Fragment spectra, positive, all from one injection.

{"id": "F1", "precursor_mz": 799.4099, "mzs": [799.409, 685.349, 684.345, 475.213, 474.210, 446.215, 363.178, 346.151, 266.125, 229.155], "intensities": [630, 250, 522, 244, 1000, 245, 329, 316, 165, 331], "label": ["C37H55N10O10+ precursor", "", "", "", "", "", "", "", "C11H16N5O3+", "C11H21N2O3+"]}
Interpretation: Tentative composition C37H55N10O10+. Estimated probability 0.65. Retention time: 183 s.

{"id": "F2", "precursor_mz": 397.2085, "mzs": [229.155, 169.062, 155.082, 141.066, 127.087, 117.074, 116.071, 110.071, 86.097, 70.066], "intensities": [66, 112, 199, 73, 131, 100, 1000, 65, 224, 152], "label": ["C11H21N2O3+ loss of C7H8N2O3", "C7H9N2O3+", "C7H11N2O2+", "C6H9N2O2+", "C6H11N2O+", "", "C5H10NO2+", "C5H8N3+", "C5H12N+", "C4H8N+"]}
Interpretation: Ion C18H29N4O6+, likely [M+H]+ of C18H28N4O6; structure open. Estimated probability 0.81. Retention time: 186 s.
Chance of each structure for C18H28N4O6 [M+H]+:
  CC(C)CC(NC(=O)CNC(=O)C1CCC(=O)N1)C(=O)N1CCCC1C(=O)O (in silico), p=0.14
  CCC(C)C(NC(=O)CNC(=O)C1CCC(=O)N1)C(=O)N1CCCC1C(=O)O (in silico), p=0.06
  none of these, p=0.80

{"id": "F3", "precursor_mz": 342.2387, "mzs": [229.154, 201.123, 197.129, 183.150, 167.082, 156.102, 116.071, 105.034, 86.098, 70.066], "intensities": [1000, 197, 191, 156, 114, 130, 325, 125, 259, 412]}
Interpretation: Ion C17H32N3O4+, likely [M+H]+ of C17H31N3O4; structure open. Retention time: 188 s.

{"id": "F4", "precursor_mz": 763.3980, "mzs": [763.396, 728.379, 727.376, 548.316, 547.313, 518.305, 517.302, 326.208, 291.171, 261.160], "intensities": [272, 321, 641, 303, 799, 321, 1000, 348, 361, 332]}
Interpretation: No confident match or formula. Retention time: 191 s.

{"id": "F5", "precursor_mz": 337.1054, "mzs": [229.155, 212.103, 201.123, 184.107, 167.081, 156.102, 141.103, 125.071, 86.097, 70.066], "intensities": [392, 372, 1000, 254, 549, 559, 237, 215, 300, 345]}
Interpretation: By mass alone: 156.102 C8H14NO2+, 141.103 C7H13N2O+, 125.071 C6H9N2O+. Retention time: 198 s.

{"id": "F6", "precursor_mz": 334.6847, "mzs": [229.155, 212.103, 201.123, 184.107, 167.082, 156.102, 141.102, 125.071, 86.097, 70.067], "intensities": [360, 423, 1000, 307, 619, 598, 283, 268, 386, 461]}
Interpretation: By mass alone: 125.071 C6H9N2O+. Retention time: 200 s.

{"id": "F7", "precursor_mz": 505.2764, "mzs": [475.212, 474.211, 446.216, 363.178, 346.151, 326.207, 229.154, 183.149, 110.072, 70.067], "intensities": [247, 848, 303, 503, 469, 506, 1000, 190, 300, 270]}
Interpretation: No confident match or formula. Retention time: 212 s.

{"id": "F8", "precursor_mz": 627.3502, "mzs": [627.351, 384.232, 383.229, 337.223, 286.176, 245.129, 230.158, 229.155, 217.134, 155.082], "intensities": [250, 235, 1000, 164, 455, 205, 152, 994, 289, 419], "label": ["C32H47N6O7+ precursor", "", "C18H31N4O5+", "C16H33O7+", "", "C14H17N2O2+", "", "C11H21N2O3+", "C13H17N2O+", "C7H11N2O2+"]}
Interpretation: [M+H]+ of C32H46N6O7; probably Isoleucine, L-prolyl-phenylalanyl-prolylglycyl-prolyl-, CCC(C)C(NC(=O)C1CCCN1C(=O)CNC(=O)C1CCCN1C(=O)C(Cc1ccccc1)NC(=O)C1CCCN1)C(=O)O or a near isomer. Likely class: Polypeptides. Estimated probability 0.70. Retention time: 215 s.
Chance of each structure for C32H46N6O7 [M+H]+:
  Isoleucine, L-prolyl-phenylalanyl-prolylglycyl-prolyl-, CCC(C)C(NC(=O)C1CCCN1C(=O)CNC(=O)C1CCCN1C(=O)C(Cc1ccccc1)NC(=O)C1CCCN1)C(=O)O, p=0.70
  CC(C)CC(NC(=O)C1CCCN1C(=O)CNC(=O)C1CCCN1C(=O)C(Cc1ccccc1)NC(=O)C1CCCN1)C(=O)O (in silico), p=0.03
  none of these, p=0.27

{"id": "F9", "precursor_mz": 606.2625, "mzs": [360.190, 344.129, 301.101, 263.139, 247.075, 245.128, 229.155, 219.080, 217.133, 116.071], "intensities": [276, 208, 231, 217, 247, 601, 551, 272, 1000, 201], "label": ["C16H28N2O7+•", "C14H22N3O5S+", "", "C12H17N5O2+•", "C9H15N2O4S+", "C14H17N2O2+", "C11H21N2O3+", "", "C13H17N2O+", "C5H10NO2+"]}
Interpretation: Ion C28H40N5O8S+, likely [M+H]+ of C28H39N5O8S; structure open. Estimated probability 0.88. Retention time: 215 s.
Chance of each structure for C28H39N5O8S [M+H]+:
  CSCCC(NC(=O)C(N)CC(=O)O)C(=O)N1CCCC1C(=O)NC(Cc1ccccc1)C(=O)N1CCCC1C(=O)O (in silico), p=0.19
  CSCCC(N)C(=O)NC(CC(=O)O)C(=O)N1CCCC1C(=O)NC(Cc1ccccc1)C(=O)N1CCCC1C(=O)O (in silico), p=0.03
  none of these, p=0.78

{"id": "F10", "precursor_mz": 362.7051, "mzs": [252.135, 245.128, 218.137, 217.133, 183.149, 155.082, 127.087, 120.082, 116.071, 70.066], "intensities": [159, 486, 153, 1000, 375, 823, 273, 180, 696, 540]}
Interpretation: By mass alone: 155.082 C7H11N2O2+, 127.087 C6H11N2O+, 120.082 C8H10N+, 116.071 C5H10NO2+. Possible markers: 120.082 (phenylalanine immonium). Retention time: 220 s.

{"id": "F11", "precursor_mz": 277.1377, "mzs": [277.137, 196.061, 195.059, 177.050, 152.036, 151.033], "intensities": [396, 109, 1000, 40, 43, 530], "label": ["C15H21N2OS+ precursor", "", "C9H11N2OS+ loss of C6H10", "", "", "C7H7N2S+ loss of C8H14O"]}
Interpretation: Ion C15H21N2OS+, likely [M+H]+ of C15H20N2OS; structure open. Estimated probability 0.74. Retention time: 224 s.
Chance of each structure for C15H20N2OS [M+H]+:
  2-(2-cyclohexylsulfanylbenzimidazol-1-yl)ethanol, OCCn1c(SC2CCCCC2)nc2ccccc21, p=0.36
  none of these, p=0.64

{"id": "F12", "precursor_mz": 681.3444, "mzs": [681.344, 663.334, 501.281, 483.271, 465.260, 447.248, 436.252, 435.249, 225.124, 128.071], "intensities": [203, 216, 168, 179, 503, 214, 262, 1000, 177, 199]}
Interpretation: Losses from the precursor: H2O to 663.334, C6H12O6 to 501.281. By mass alone: 128.071 C6H10NO2+. Retention time: 226 s.

{"id": "F13", "precursor_mz": 315.1227, "mzs": [171.092, 150.063, 149.060, 106.037, 105.034], "intensities": [139, 43, 1000, 84, 463], "label": ["", "", "C9H9O2+ (piece *CCOC(=O)c1ccccc1)", "", "C7H5O+ benzoyl"]}
Interpretation: [M+H]+ of C18H18O5, probably Diethylene glycol dibenzoate, O=C(OCCOCCOC(=O)c1ccccc1)c1ccccc1. Estimated probability 0.82. Retention time: 227 s.
Chance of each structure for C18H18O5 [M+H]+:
  Diethylene glycol dibenzoate, O=C(OCCOCCOC(=O)c1ccccc1)c1ccccc1, p=0.82
  none of these, p=0.18

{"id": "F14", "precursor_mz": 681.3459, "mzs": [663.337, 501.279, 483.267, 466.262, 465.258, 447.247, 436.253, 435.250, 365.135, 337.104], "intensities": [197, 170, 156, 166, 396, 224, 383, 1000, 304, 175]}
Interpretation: Losses from the precursor: H2O to 663.337. Retention time: 229 s.

{"id": "F15", "precursor_mz": 311.0812, "mzs": [311.080, 245.103, 218.022, 173.058, 156.077, 156.012, 154.061, 149.060, 108.045, 92.050], "intensities": [158, 121, 91, 79, 1000, 398, 129, 78, 306, 127], "label": ["C12H15N4O4S+ precursor", "C12H13N4O2+ loss of H2O2S", "", "", "C6H10N3O2+ (piece *Nc1cc(OC)nc(OC)n1)", "C6H6NO2S+ (piece *S(=O)(=O)c1ccc(N)cc1)", "C6H8N3O2+ (piece *Nc1cc(OC)nc(OC)n1)", "C9H9O2+ loss of C3H6N4O2S", "C6H6NO+", "C6H6N+ (piece *c1ccc(N)cc1)"]}
Interpretation: [M+H]+ of C12H14N4O4S, probably Sulfadimethoxine, COc1cc(NS(=O)(=O)c2ccc(N)cc2)nc(OC)n1. Likely class: Benzene and substituted derivatives. Estimated probability 0.78. Retention time: 231 s.
Chance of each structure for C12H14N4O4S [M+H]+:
  Sulfadimethoxine, COc1cc(NS(=O)(=O)c2ccc(N)cc2)nc(OC)n1, p=0.78
  sulphamoprine, COc1cc(OC)nc(NS(=O)(=O)c2ccc(N)cc2)n1, p=0.09
  Sulfadoxine, COc1ncnc(NS(=O)(=O)c2ccc(N)cc2)c1OC, p=0.05
  none of these, p=0.08

{"id": "F16", "precursor_mz": 333.0631, "mzs": [333.064, 156.078, 150.062, 149.060, 106.040, 105.034], "intensities": [254, 41, 160, 1000, 48, 448], "label": ["C12H14N4NaO4S+ precursor", "", "", "C9H9O2+ loss of C3H5N4NaO2S", "", "C7H5O+"]}
Interpretation: [M+Na]+ of C12H14N4O4S, probably Sulfadimethoxine, COc1cc(NS(=O)(=O)c2ccc(N)cc2)nc(OC)n1. This ion alone may not settle the call. Estimated probability 0.74. Retention time: 233 s.

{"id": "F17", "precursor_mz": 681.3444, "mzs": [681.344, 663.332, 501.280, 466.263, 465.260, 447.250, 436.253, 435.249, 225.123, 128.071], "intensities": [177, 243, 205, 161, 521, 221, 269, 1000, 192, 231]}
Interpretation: Losses from the precursor: C6H12O6 to 501.280. By mass alone: 128.071 C6H10NO2+. Retention time: 236 s.

{"id": "F18", "precursor_mz": 183.9886, "mzs": [167.975, 166.984, 165.978, 138.967, 132.999, 122.006, 108.004, 102.036], "intensities": [69, 215, 1000, 89, 55, 444, 397, 43], "label": ["", "", "C7H4NS2+ loss of H2O", "", "", "C6H4NS+ loss of CH2OS", "C6H4S+•", ""]}
Interpretation: Tentatively 2-hydroxysulfanyl-1,3-benzothiazole, OSc1nc2ccccc2s1 (C7H5NOS2, [M+H]+). Estimated probability 0.60. Retention time: 246 s.
Chance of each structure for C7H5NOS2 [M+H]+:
  2-hydroxysulfanyl-1,3-benzothiazole, OSc1nc2ccccc2s1, p=0.60
  none of these, p=0.40

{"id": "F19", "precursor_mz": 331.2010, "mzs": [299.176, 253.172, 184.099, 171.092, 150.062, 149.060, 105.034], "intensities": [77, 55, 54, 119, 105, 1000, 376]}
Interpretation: By mass alone: 171.092 C11H11N2+. Tentative formulas, best first: C19H27N2O3+ (score 0.39, explains 60%); C15H33NaO4P+ (score 0.20, explains 71%). Retention time: 248 s.

{"id": "F20", "precursor_mz": 348.1927, "mzs": [348.191, 303.190, 302.186, 136.052, 110.071], "intensities": [156, 251, 1000, 61, 237], "label": ["C18H26N3O4+ precursor", "", "C17H24N3O2+ loss of CH2O2", "", "C5H8N3+"]}
Interpretation: Tentative composition C18H26N3O4+. Estimated probability 0.72. Retention time: 254 s.

{"id": "F21", "precursor_mz": 212.0203, "mzs": [194.010, 169.990, 168.996, 167.994, 165.978, 136.022, 135.014, 124.022, 109.011], "intensities": [159, 67, 53, 1000, 228, 129, 157, 77, 47], "label": ["C9H8NS2+ loss of H2O", "", "", "C7H6NS2+ loss of C2H4O", "C7H4NS2+ loss of C2H6O", "C7H6NS+ loss of C2H4OS", "C7H5NS+•", "C6H6NS+ loss of C3H4OS", "C6H5S+ loss of C3H5NOS"]}
Interpretation: [M+H]+ of C9H9NOS2; a weak lead is 2-(1,3-benzothiazol-2-ylsulfanyl)ethanol, OCCSc1nc2ccccc2s1 or something close to it. Likely class: Benzothiazoles. Estimated probability 0.52. Retention time: 259 s.
Chance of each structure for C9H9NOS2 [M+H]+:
  2-(1,3-benzothiazol-2-ylsulfanyl)ethanol, OCCSc1nc2ccccc2s1, p=0.42
  1-(1,3-benzothiazol-2-ylsulfanyl)ethanol, CC(O)Sc1nc2ccccc2s1, p=0.03
  2-(2,1-benzothiazol-3-ylsulfanyl)ethanol, OCCSc1snc2ccccc12, p=0.03
  none of these, p=0.52

{"id": "F22", "precursor_mz": 315.1239, "mzs": [150.062, 149.060, 123.081, 106.039, 105.034], "intensities": [102, 1000, 48, 44, 443], "label": ["", "C9H9O2+ (piece *CCOC(=O)c1ccccc1)", "C8H11O+ loss of C10H8O4", "", "C7H5O+ benzoyl"]}
Interpretation: [M+H]+ of C18H18O5, probably Diethylene glycol dibenzoate, O=C(OCCOCCOC(=O)c1ccccc1)c1ccccc1. Estimated probability 0.84. Retention time: 260 s.
Chance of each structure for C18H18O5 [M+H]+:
  Diethylene glycol dibenzoate, O=C(OCCOCCOC(=O)c1ccccc1)c1ccccc1, p=0.84
  none of these, p=0.16

{"id": "F23", "precursor_mz": 256.0464, "mzs": [196.006, 195.012, 194.009, 167.994, 166.980, 165.979, 136.021], "intensities": [60, 79, 1000, 130, 68, 697, 148], "label": ["", "", "C9H8NS2+ (piece *CCSc1nc2ccccc2s1)", "C7H6NS2+ (piece *Sc1nc2ccccc2s1)", "", "C7H4NS2+ (piece *Sc1nc2ccccc2s1)", "C7H6NS+ (piece *c1nc2ccccc2s1)"]}
Interpretation: [M+H]+ of C11H13NO2S2, probably 2-[2-(1,3-benzothiazol-2-ylsulfanyl)ethoxy]ethanol, OCCOCCSc1nc2ccccc2s1. Estimated probability 0.78. Retention time: 272 s.
Chance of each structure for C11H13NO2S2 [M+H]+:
  2-[2-(1,3-benzothiazol-2-ylsulfanyl)ethoxy]ethanol, OCCOCCSc1nc2ccccc2s1, p=0.78
  none of these, p=0.22

{"id": "F24", "precursor_mz": 330.1912, "mzs": [248.164, 224.163, 193.124, 165.129, 150.063, 149.060, 147.117, 105.034, 102.054, 74.062], "intensities": [94, 82, 72, 83, 100, 1000, 124, 383, 77, 67], "label": ["", "", "C12H17O2+ loss of C4H11NO4", "C11H17O+ loss of C5H11NO5", "", "C9H9O2+ loss of C7H19NO4", "C11H15+ loss of C5H13NO6", "C7H5O+", "", ""]}
Interpretation: Tentatively 2-[2-[2-(2-methoxyethoxy)ethoxy]ethoxy]ethyl benzoate, COCCOCCOCCOCCOC(=O)c1ccccc1 (C16H24O6, [M+NH4]+). Estimated probability 0.59. Retention time: 277 s.
Chance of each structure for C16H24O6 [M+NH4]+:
  2-[2-[2-(2-methoxyethoxy)ethoxy]ethoxy]ethyl benzoate, COCCOCCOCCOCCOC(=O)c1ccccc1, p=0.59
  none of these, p=0.41

{"id": "F25", "precursor_mz": 330.1921, "mzs": [224.164, 193.122, 150.064, 149.060, 147.118, 133.100, 120.068, 105.035, 102.055, 74.062], "intensities": [196, 117, 88, 1000, 155, 172, 137, 423, 262, 140], "label": ["C13H22NO2+ loss of C3H6O4", "", "", "C9H9O2+ loss of C7H19NO4", "C11H15+ loss of C5H13NO6", "", "", "C7H5O+", "", ""]}
Interpretation: The ion is C16H28NO6+. A better scan would help confirm this. Estimated probability 0.90. Retention time: 285 s.

{"id": "F26", "precursor_mz": 212.0201, "mzs": [194.010, 169.990, 169.076, 168.997, 167.994, 165.978, 136.022, 135.014, 124.022, 109.011], "intensities": [201, 104, 68, 62, 1000, 262, 128, 147, 97, 75], "label": ["C9H8NS2+ loss of H2O", "", "", "", "C7H6NS2+ loss of C2H4O", "C7H4NS2+ loss of C2H6O", "C7H6NS+ loss of C2H4OS", "C7H5NS+•", "C6H6NS+ loss of C3H4OS", "C6H5S+ loss of C3H5NOS"]}
Interpretation: [M+H]+ of C9H9NOS2; a weak lead is 2-(1,3-benzothiazol-2-ylsulfanyl)ethanol, OCCSc1nc2ccccc2s1 or something close to it. Estimated probability 0.52. Retention time: 290 s.
Chance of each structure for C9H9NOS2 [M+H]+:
  2-(1,3-benzothiazol-2-ylsulfanyl)ethanol, OCCSc1nc2ccccc2s1, p=0.42
  1-(1,3-benzothiazol-2-ylsulfanyl)ethanol, CC(O)Sc1nc2ccccc2s1, p=0.03
  2-(2,1-benzothiazol-3-ylsulfanyl)ethanol, OCCSc1snc2ccccc12, p=0.03
  none of these, p=0.52

{"id": "F27", "precursor_mz": 315.1231, "mzs": [150.063, 149.060, 137.100, 105.034, 99.044], "intensities": [114, 1000, 45, 523, 57], "label": ["", "C9H9O2+ (piece *CCOC(=O)c1ccccc1)", "", "C7H5O+ benzoyl", "C5H7O2+"]}
Interpretation: [M+H]+ of C18H18O5, probably Diethylene glycol dibenzoate, O=C(OCCOCCOC(=O)c1ccccc1)c1ccccc1. Estimated probability 0.84. Retention time: 300 s.
Chance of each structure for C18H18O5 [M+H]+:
  Diethylene glycol dibenzoate, O=C(OCCOCCOC(=O)c1ccccc1)c1ccccc1, p=0.84
  none of these, p=0.16

{"id": "F28", "precursor_mz": 344.2068, "mzs": [298.201, 266.174, 239.182, 238.181, 213.111, 182.118, 168.103, 163.076, 126.056, 105.034], "intensities": [284, 198, 108, 1000, 198, 312, 98, 153, 95, 246], "label": ["", "", "", "C14H24NO2+ loss of C3H6O4", "", "C10H16NO2+ loss of C7H14O4", "C9H14NO2+ loss of C8H16O4", "C10H11O2+ loss of C7H19NO4", "C6H8NO2+", "C7H5O+"]}
Interpretation: Ion C17H30NO6+, likely [M+H]+ of C17H29NO6; structure open. Estimated probability 0.90. Retention time: 301 s.

{"id": "F29", "precursor_mz": 315.1229, "mzs": [150.064, 149.060, 149.010, 105.034], "intensities": [130, 1000, 47, 475], "label": ["", "C9H9O2+ (piece *CCOC(=O)c1ccccc1)", "", "C7H5O+ benzoyl"]}
Interpretation: [M+H]+ of C18H18O5, probably Diethylene glycol dibenzoate, O=C(OCCOCCOC(=O)c1ccccc1)c1ccccc1. Estimated probability 0.84. Retention time: 305 s.
Chance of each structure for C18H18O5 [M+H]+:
  Diethylene glycol dibenzoate, O=C(OCCOCCOC(=O)c1ccccc1)c1ccccc1, p=0.84
  none of these, p=0.16

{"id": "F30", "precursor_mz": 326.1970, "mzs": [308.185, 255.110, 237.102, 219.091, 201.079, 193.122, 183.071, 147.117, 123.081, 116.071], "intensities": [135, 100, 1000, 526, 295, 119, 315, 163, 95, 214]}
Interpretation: Ion C17H28NO5+, likely [M+H]+ of C17H27NO5; structure open. Retention time: 308 s.

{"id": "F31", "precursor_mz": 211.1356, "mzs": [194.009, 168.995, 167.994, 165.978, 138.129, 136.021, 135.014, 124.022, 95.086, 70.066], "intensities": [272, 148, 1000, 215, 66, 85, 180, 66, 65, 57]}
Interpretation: No annotation. Retention time: 313 s.

{"id": "F32", "precursor_mz": 219.1743, "mzs": [219.175, 203.143, 175.148, 161.133, 161.097, 147.118, 145.101, 133.101, 121.101, 119.085], "intensities": [834, 1000, 112, 168, 108, 89, 127, 234, 158, 129], "label": ["C15H23O+ precursor", "C14H19O+ loss of CH4", "C13H19+ loss of C2H4O", "C12H17+ loss of C3H6O", "C11H13O+ loss of C4H10", "C11H15+ loss of C4H8O", "C11H13+ loss of C4H10O", "C10H13+ loss of C5H10O", "C9H13+ loss of C6H10O", "C9H11+ loss of C6H12O"]}
Interpretation: Tentatively 3,5-Di-tert-butyl-4-hydroxybenzyl alcohol, CC(C)(C)c1cc(CO)cc(C(C)(C)C)c1O (C15H24O2, [M+H-H2O]+). Likely class: Benzene and substituted derivatives. Estimated probability 0.64. Retention time: 315 s.
Chance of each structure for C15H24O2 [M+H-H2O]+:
  3,5-Di-tert-butyl-4-hydroxybenzyl alcohol, CC(C)(C)c1cc(CO)cc(C(C)(C)C)c1O, p=0.64
  2,6-di-tert-butyl-4-methoxyphenol, COc1cc(C(C)(C)C)c(O)c(C(C)(C)C)c1, p=0.03
  none of these, p=0.33

{"id": "F33", "precursor_mz": 342.2280, "mzs": [278.210, 165.129, 163.077, 147.119, 133.102, 132.101, 119.086, 105.070, 105.033, 86.097], "intensities": [105, 105, 187, 330, 335, 321, 140, 189, 492, 1000], "label": ["", "C11H17O+ loss of C7H15NO4", "C10H11O2+ loss of C8H21NO3", "", "C10H13+", "", "C9H11+", "C8H9+", "C7H5O+", "C5H12N+"]}
Interpretation: Tentative composition C18H32NO5+. This spectrum alone may not be enough to confirm it. Estimated probability 0.63. Retention time: 319 s.

{"id": "F34", "precursor_mz": 212.0198, "mzs": [212.021, 194.009, 169.991, 168.995, 167.994, 165.978, 136.021, 135.014, 124.022], "intensities": [61, 169, 65, 78, 1000, 225, 85, 109, 48], "label": ["C9H10NOS2+ precursor", "C9H8NS2+ loss of H2O", "", "", "C7H6NS2+ loss of C2H4O", "C7H4NS2+ loss of C2H6O", "", "C7H5NS+•", "C6H6NS+ loss of C3H4OS"]}
Interpretation: [M+H]+ of C9H9NOS2; a weak lead is 2-(1,3-benzothiazol-2-ylsulfanyl)ethanol, OCCSc1nc2ccccc2s1 or something close to it. Estimated probability 0.52. Retention time: 322 s.
Chance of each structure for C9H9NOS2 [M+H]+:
  2-(1,3-benzothiazol-2-ylsulfanyl)ethanol, OCCSc1nc2ccccc2s1, p=0.42
  1-(1,3-benzothiazol-2-ylsulfanyl)ethanol, CC(O)Sc1nc2ccccc2s1, p=0.03
  2-(2,1-benzothiazol-3-ylsulfanyl)ethanol, OCCSc1snc2ccccc12, p=0.03
  none of these, p=0.52

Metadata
Organism or sample type: Homo sapiens
Mass spectrometer: maXis
Clinical group: preterm infant
Method: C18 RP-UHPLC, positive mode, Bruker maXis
Material: milk feed
Study: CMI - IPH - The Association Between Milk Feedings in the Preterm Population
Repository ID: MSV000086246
